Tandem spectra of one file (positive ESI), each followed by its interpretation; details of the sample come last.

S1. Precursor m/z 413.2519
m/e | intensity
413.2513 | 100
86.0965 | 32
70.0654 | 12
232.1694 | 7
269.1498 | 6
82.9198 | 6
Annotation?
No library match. No confident formula. Small ions: 86.0965 C5H12N+, 70.0654 C4H8N+. It comes off at 2.9 min.

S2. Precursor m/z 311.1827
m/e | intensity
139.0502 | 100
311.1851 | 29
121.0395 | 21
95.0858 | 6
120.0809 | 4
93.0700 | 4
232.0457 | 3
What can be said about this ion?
Ion formula probably C15H28NaO5+. A better scan would help confirm this. Much of the strong signal is not assigned to this ion. It comes off at 2.9 min.

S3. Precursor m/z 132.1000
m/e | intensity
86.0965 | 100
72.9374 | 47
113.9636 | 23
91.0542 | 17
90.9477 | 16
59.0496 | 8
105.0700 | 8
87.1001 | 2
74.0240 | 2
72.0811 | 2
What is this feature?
C6H14NO2+; most likely C6H13NO2 as [M+H]+. No structure assigned. It comes off at 3.0 min.

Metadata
Species: Rattus
Mass spectrometer: Q Exactive
Preparation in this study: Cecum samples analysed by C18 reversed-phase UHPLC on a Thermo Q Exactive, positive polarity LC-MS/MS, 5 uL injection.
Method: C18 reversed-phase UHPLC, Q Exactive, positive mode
Material: cecum
Title: SEED - Rat Cecum
